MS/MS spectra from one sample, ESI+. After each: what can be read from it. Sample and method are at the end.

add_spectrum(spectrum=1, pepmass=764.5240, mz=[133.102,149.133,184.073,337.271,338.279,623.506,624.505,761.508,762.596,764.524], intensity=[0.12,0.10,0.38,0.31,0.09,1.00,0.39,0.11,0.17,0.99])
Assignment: Ion formula C43H75NO8P+; adduct and structure open. Retention time: 12.4 min.

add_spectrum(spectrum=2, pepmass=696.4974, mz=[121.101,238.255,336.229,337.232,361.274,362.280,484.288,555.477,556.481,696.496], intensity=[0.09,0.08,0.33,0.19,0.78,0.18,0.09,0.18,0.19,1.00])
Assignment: C39H71NO7P+; most likely C39H70NO7P as [M+H]+. No structure assigned. Likely class: Glycerophospholipids. Retention time: 12.4 min.
Peaks:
  121.101 C9H13+
  361.274 C23H37O3+
  555.477 C37H63O3+
  556.481 C33H67NO3P+
  696.496 C39H71NO7P+ precursor

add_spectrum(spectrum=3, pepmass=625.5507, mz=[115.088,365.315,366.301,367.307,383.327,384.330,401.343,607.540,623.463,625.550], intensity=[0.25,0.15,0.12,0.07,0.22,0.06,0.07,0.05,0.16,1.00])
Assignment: Ion formula C37H73N2O5+; adduct and structure open. Retention time: 12.5 min.

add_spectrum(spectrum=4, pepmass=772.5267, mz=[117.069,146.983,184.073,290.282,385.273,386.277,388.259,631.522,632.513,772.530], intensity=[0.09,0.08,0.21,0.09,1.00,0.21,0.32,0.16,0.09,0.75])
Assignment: Probably PE O-40:9, C45H74NO7P, as [M+H]+. Retention time: 12.5 min.
Peaks:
  117.069 C9H9+
  184.073 C5H15NO4P+
  290.282 C20H36N+
  385.273 C25H37O3+
  388.259 C20H39NO4P+
  631.522 C40H72O3P+
  632.513 C39H71NO3P+
  772.530 C45H75NO7P+ precursor

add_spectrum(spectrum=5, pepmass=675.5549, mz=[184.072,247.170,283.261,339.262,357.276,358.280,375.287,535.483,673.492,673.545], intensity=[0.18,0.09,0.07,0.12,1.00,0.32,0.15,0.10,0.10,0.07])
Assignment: C42H75O6+; most likely C42H74O6 as [M+H]+. No structure assigned. Retention time: 12.5 min.
Peaks:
  184.072 C9H12O4+•
  357.276 C24H37O2+
  375.287 C24H39O3+

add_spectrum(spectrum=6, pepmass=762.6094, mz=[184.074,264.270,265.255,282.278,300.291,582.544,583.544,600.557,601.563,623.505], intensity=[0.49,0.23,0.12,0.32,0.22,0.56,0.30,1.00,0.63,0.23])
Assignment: Precursor loses C6H10O5 to 600.557, C6H12O6 to 582.544. No formula scored well. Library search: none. Retention time: 12.6 min.

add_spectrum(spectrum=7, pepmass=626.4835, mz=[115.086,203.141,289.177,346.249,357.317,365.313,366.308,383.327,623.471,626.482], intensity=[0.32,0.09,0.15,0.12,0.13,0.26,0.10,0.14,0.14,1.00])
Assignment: By mass alone: 115.086 C5H11N2O+. No formula scored well. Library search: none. Retention time: 12.7 min.

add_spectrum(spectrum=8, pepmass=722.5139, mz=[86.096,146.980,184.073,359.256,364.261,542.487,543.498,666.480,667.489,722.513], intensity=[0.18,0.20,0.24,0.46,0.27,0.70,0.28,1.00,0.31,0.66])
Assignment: Best ion formula, uncertain: C41H73NO7P+. Likely class: Glycerophospholipids. A better scan would help confirm this. Retention time: 12.8 min.
Peaks:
  86.096 C5H12N+
  184.073 C5H15NO4P+
  359.256 C23H35O3+
  666.480 C38H69NO6P+ loss of C3H4O
  667.489 C38H70NO6P+•
  722.513 C41H73NO7P+ precursor

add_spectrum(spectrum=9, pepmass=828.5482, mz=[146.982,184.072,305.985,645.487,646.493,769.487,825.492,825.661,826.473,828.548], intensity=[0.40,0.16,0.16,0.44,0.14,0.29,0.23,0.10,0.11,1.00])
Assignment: C46H80NNaO8P+; most likely C46H80NO8P as [M+Na]+. No structure assigned. Retention time: 12.9 min.

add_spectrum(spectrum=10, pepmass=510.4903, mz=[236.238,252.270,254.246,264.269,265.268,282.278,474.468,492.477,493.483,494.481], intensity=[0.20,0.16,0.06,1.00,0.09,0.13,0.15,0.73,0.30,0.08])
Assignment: A weak lead: Cer 32:1;O2, C32H63NO3, [M+H]+. Retention time: 13.1 min.
Peaks:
  236.238 C16H30N+
  254.246 C16H32NO+
  264.269 C18H34N+
  282.278 C18H36NO+
  474.468 C32H60NO+ loss of 2 H2O
  492.477 C32H62NO2+ loss of H2O

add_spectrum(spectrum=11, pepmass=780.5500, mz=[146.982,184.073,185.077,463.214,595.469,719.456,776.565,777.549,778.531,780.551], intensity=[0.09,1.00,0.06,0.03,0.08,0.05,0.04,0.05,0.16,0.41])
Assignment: C44H79NO8P+; most likely C44H78NO8P as [M+H]+. No structure assigned. A better scan would help confirm this. Retention time: 13.1 min.
Peaks:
  184.073 C5H15NO4P+
  780.551 C44H79NO8P+ precursor

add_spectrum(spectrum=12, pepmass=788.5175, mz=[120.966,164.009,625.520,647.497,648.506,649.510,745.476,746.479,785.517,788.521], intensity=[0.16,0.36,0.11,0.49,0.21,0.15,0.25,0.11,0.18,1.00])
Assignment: Best ion formula, uncertain: C43H76NNaO8P+. Likely class: Glycerophospholipids. Retention time: 13.3 min.
Peaks:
  625.520 C41H69O4+
  648.506 C37H72NNaO4P+
  745.476 C41H71NaO8P+ loss of C2H5N
  788.521 C43H76NNaO8P+ precursor

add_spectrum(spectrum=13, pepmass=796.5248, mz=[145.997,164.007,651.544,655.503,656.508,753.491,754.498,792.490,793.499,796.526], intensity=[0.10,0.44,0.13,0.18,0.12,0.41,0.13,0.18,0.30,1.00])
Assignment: Ion formula C45H76NNaO7P+; adduct and structure open. Another ion of the same compound would help confirm this. Retention time: 13.3 min.

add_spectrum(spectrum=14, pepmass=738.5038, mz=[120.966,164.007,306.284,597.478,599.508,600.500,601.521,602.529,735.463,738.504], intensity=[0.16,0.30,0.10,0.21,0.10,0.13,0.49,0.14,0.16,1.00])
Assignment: Best ion formula, uncertain: C39H74NNaO8P+. Retention time: 13.7 min.
Peaks:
  164.007 C2H8NNaO4P+
  738.504 C39H74NNaO8P+ precursor

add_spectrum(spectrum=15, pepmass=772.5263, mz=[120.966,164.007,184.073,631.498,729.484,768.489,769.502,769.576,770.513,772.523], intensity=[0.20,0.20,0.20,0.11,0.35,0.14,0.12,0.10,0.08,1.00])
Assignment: Best ion formula, uncertain: C45H75NO7P+. Retention time: 13.9 min.

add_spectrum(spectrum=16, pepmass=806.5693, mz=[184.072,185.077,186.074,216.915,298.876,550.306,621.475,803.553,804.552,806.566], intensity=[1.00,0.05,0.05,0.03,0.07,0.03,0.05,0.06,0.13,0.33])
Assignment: Best ion formula, uncertain: C46H81NO8P+. Retention time: 14.2 min.
Peaks:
  184.072 C9H12O4+•
  806.566 C46H81NO8P+ precursor

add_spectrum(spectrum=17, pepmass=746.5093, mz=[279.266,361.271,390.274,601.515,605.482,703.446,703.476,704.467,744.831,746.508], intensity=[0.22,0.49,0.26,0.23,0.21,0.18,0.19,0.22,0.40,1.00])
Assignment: Ion formula C41H74NNaO7P+; adduct and structure open. Another ion of the same compound would help confirm this. Retention time: 14.2 min.

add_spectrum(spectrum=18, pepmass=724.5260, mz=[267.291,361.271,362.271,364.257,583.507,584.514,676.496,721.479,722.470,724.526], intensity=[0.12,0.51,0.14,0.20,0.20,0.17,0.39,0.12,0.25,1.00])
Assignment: C41H75NO7P+; most likely C41H74NO7P as [M+H]+. No structure assigned. Retention time: 14.3 min.

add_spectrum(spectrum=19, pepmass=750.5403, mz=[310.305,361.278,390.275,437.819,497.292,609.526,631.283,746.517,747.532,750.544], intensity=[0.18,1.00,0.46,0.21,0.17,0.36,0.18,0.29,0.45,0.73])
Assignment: Ion formula C43H77NO7P+; adduct and structure open. Retention time: 14.3 min.

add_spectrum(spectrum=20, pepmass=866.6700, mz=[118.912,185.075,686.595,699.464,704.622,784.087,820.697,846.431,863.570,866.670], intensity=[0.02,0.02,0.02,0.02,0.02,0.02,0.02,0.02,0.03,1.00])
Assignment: Best ion formula, uncertain: C48H93NNaO10+. Another ion of the same compound would help confirm this. Retention time: 14.4 min.

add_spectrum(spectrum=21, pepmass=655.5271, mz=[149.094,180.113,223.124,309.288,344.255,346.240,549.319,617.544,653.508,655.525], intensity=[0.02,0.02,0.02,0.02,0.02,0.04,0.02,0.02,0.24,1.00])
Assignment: Best ion formula, uncertain: C40H72NaO5+. A better scan would help confirm this. Retention time: 14.5 min.

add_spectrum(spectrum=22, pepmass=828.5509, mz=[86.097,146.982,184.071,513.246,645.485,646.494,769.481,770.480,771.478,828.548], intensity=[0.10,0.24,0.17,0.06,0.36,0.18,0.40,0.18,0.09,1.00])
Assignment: Ion formula C46H80NNaO8P+; adduct and structure open. Likely class: Glycerophospholipids. Retention time: 14.5 min.
Peaks:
  146.982 C2H5NaO4P+
  770.480 C43H72NaO8P+•
  771.478 C42H71NNaO8P+•
  828.548 C46H80NNaO8P+ precursor

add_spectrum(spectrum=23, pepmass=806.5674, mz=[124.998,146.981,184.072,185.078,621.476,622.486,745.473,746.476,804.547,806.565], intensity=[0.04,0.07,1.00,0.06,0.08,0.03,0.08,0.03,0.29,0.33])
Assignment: C46H81NO8P+; most likely C46H80NO8P as [M+H]+. No structure assigned. A better scan would help confirm this. Retention time: 14.6 min.
Peaks:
  184.072 C5H15NO4P+
  806.565 C46H81NO8P+ precursor

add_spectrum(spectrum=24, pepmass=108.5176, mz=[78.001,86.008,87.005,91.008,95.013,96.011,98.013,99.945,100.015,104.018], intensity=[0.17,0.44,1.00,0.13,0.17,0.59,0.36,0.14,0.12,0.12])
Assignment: No formula scored well. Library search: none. Retention time: 14.7 min.

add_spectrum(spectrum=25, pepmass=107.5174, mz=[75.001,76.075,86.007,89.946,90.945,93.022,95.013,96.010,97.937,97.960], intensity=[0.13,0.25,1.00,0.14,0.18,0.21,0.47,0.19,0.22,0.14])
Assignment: No formula scored well. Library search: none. Retention time: 14.9 min.

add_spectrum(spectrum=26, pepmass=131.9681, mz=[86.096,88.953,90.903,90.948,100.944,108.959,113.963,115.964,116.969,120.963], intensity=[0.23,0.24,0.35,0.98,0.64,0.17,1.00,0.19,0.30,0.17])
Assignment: Likely inorganic or metal-containing ion. Retention time: 15.0 min.

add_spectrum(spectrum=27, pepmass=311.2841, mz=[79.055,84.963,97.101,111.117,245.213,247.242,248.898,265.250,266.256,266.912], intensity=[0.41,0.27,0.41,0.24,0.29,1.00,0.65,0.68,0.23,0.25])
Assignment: By mass alone: 111.117 C8H15+, 97.101 C7H13+. No formula scored well. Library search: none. Retention time: 15.0 min.

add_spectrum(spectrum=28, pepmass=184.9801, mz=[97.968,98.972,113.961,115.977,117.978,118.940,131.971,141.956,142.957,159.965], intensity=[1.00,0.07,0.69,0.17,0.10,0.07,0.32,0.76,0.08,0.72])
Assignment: Likely inorganic or metal-containing ion. Retention time: 15.0 min.

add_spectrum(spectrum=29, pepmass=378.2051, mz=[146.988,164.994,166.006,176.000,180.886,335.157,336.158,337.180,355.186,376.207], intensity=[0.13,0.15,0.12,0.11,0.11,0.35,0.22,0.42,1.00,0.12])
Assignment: Precursor loses C3H6 to 336.158. No formula scored well. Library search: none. Retention time: 15.0 min.

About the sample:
Organism: Mus musculus
Mass spectrometer: maXis
Time: 6 months
Strain: C57Bl/6
Extract: ethanol-water (9:1)
Method: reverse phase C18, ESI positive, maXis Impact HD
Treatment: high-fat diet
Genotype: wild type
Material: feces
Antibiotics: none
Health: NASH, obesity
Data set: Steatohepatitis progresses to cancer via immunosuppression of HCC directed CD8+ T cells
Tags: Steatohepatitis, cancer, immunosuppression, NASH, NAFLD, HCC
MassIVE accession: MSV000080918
